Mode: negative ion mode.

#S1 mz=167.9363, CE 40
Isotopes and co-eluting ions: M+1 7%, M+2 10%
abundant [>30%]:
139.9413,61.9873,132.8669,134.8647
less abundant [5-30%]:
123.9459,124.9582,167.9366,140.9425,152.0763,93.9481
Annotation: Likely inorganic or metal-containing ion. (p = 0.80). RT = 5.0 min

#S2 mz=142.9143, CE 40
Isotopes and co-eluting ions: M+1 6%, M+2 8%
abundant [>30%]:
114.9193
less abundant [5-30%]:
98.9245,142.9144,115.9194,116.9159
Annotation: Likely inorganic or metal-containing ion. (p = 0.80). RT = 5.2 min

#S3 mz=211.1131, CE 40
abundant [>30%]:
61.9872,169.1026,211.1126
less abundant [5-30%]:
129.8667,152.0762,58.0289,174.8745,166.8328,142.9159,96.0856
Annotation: Neutral losses: C2H2O to 169.1026. No confident formula. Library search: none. The spectrum may be mixed. RT = 4.7 min

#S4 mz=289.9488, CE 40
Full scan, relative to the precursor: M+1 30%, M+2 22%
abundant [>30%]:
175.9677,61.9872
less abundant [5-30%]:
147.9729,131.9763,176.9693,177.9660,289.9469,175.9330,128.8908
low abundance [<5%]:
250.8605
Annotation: Likely inorganic or metal-containing ion. (p = 0.80). RT = 4.8 min

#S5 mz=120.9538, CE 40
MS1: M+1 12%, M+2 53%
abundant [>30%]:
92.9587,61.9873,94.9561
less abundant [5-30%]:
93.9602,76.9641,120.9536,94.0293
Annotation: Likely inorganic or metal-containing ion. (p = 0.80). RT = 5.6 min

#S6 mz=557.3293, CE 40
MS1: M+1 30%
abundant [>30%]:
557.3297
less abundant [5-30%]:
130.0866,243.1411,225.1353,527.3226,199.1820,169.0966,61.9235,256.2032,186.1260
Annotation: No confident formula. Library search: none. RT = 5.2 min

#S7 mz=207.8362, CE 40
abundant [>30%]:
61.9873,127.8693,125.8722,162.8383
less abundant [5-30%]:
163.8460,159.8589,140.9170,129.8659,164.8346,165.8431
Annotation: Likely inorganic or metal-containing ion. (p = 0.80). RT = 5.4 min

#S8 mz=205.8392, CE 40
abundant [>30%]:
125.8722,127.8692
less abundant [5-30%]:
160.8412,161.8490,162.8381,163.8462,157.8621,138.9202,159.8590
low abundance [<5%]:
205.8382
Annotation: Likely inorganic or metal-containing ion. (p = 0.80). RT = 5.3 min

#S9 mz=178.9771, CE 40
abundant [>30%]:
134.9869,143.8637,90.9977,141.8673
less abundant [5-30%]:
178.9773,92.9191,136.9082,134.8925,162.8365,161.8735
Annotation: Likely inorganic or metal-containing ion. (p = 0.80). RT = 5.4 min

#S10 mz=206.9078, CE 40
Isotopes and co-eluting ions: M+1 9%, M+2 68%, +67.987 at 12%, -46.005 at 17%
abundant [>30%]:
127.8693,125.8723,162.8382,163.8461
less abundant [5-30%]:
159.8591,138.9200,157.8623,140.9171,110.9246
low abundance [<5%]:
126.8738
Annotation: Likely inorganic or metal-containing ion. (p = 0.80). RT = 4.9 min

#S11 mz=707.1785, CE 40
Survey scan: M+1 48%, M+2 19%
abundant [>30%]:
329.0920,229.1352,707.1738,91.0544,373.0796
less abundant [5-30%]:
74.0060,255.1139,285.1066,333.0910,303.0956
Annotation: Best ion formula, uncertain: C32H36N4NaO9S2-. Another ion of the same compound would help confirm this. (p = 0.65). RT = 6.0 min.
Annotated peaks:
- 707.1738 precursor
- 91.0544 C7H7-
- 74.0060 C2H4NS-

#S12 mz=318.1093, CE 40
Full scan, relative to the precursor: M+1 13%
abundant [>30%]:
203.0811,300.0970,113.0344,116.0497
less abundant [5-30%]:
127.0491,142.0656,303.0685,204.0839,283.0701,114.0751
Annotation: Likely aspartyltryptophan, NC(CC(=O)O)C(=O)NC(Cc1c[nH]c2ccccc12)C(=O)O or a close isomer (C15H17N3O5, [M-H]-). Likely class: Carboxylic acids and derivatives. (p = 0.71). RT = 3.8 min.
Annotated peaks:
- 300.0970 C15H14N3O4- (H2O lost)
- 283.0701 C15H11N2O4- (H2O + NH3 lost)
- 203.0811 C11H11N2O2-
- 142.0656 C10H8N-
- 116.0497 C8H6N-
- 113.0344 C4H5N2O2-
Structure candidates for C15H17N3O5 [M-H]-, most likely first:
- aspartyltryptophan, NC(CC(=O)O)C(=O)NC(Cc1c[nH]c2ccccc12)C(=O)O (0.71)
- none of these (0.29)

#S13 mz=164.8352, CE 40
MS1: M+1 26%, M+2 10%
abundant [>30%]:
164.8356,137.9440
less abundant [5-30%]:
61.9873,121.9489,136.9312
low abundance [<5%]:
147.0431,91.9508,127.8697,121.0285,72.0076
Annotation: Likely inorganic or metal-containing ion. (p = 0.80). RT = 4.3 min

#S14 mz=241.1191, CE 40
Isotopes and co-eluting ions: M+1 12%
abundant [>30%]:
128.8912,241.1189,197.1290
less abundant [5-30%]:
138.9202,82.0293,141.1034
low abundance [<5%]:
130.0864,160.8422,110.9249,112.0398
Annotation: Ion C11H17N2O4-, likely [M-H]- of C11H18N2O4; structure open. Some main peaks are unassigned, so the spectrum may be mixed. RT = 4.2 min

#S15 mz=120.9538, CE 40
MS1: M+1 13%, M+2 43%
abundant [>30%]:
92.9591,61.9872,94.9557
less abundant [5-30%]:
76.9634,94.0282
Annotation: Likely inorganic or metal-containing ion. (p = 0.80). RT = 4.0 min

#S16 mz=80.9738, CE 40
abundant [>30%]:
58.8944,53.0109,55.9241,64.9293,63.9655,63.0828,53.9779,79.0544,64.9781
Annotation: Likely inorganic or metal-containing ion. (p = 0.65). RT = 5.8 min

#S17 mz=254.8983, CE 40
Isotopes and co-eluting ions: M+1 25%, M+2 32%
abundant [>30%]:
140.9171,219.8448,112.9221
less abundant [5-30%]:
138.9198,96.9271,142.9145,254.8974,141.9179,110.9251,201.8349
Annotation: Likely inorganic or metal-containing ion. (p = 0.80). RT = 4.4 min

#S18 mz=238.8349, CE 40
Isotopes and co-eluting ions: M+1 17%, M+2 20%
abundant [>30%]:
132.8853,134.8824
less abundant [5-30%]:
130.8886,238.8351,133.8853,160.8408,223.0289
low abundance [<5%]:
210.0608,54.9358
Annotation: Likely inorganic or metal-containing ion. (p = 0.80). RT = 5.8 min

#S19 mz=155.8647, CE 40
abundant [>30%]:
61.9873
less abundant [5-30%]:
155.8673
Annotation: Likely inorganic or metal-containing ion. (p = 0.80) The spectrum may be mixed. RT = 5.9 min

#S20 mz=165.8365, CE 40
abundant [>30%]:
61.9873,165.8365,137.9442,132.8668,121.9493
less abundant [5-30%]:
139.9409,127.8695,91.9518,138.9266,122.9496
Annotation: Likely inorganic or metal-containing ion. (p = 0.80) The spectrum may be mixed. RT = 3.8 min

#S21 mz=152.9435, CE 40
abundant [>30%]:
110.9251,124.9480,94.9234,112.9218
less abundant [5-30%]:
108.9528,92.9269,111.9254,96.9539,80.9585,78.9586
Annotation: Likely inorganic or metal-containing ion. (p = 0.80) The spectrum may be mixed. RT = 5.8 min

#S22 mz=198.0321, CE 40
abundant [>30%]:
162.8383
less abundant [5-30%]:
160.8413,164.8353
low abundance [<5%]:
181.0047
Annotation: Likely inorganic or metal-containing ion. (p = 0.80) The spectrum may be mixed. RT = 3.7 min

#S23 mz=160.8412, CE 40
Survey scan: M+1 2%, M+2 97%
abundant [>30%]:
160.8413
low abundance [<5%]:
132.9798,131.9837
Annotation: Likely inorganic or metal-containing ion. This scan alone may not settle the call. (p = 0.78). RT = 5.8 min

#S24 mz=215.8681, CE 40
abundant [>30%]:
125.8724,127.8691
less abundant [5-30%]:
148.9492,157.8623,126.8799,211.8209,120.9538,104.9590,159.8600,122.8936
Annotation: Likely inorganic or metal-containing ion. (p = 0.80). RT = 3.6 min

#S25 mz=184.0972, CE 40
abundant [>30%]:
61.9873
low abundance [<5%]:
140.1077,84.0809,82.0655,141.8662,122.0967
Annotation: Formula candidates: C9H14NO3- (78% of fragment height). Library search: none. The spectrum may be mixed. RT = 4.8 min

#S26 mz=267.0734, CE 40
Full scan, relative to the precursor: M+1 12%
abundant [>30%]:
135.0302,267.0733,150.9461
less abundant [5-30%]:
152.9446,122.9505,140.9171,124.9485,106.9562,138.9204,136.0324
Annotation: Neutral losses: C5H8O4 to 135.0302. No confident formula. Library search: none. RT = 5.4 min

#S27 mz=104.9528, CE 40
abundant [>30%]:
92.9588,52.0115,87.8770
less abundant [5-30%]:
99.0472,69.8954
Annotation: Likely inorganic or metal-containing ion. (p = 0.65). RT = 4.9 min

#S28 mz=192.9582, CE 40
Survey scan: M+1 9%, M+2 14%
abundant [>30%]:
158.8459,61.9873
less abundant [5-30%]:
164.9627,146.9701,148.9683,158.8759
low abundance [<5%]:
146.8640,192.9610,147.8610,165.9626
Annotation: Likely inorganic or metal-containing ion. (p = 0.80). RT = 4.2 min

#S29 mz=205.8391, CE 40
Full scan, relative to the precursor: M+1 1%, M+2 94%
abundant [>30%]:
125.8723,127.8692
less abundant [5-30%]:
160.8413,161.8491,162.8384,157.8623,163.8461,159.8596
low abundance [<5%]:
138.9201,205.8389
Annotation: Likely inorganic or metal-containing ion. (p = 0.80). RT = 4.5 min

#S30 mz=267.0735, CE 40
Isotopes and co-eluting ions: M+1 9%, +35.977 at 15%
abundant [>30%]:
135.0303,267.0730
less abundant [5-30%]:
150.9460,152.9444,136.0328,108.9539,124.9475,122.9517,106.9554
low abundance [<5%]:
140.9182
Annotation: [M-H]- of C10H12N4O5, probably Inosine, O=c1nc[nH]c2c1ncn2C1OC(CO)C(O)C1O. Likely class: Purine nucleosides. (p = 0.77). RT = 4.3 min.
Annotated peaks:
- 267.0730 precursor
- 135.0303 C5H3N4O- (*n1cnc2c(=O)nc[nH]c21)
Structure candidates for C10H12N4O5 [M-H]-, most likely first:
- Inosine, O=c1nc[nH]c2c1ncn2C1OC(CO)C(O)C1O (0.77)
- none of these (0.23)

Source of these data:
Species: Homo sapiens
MS platform: Thermo Orbitrap Exploris 120
Run details: method: negative ion mode, C18; material: whole blood; chromatography: Reversed phase; ACQUITY UPLC BEH C18 (100 x 2.1mm,1.7um)
Project: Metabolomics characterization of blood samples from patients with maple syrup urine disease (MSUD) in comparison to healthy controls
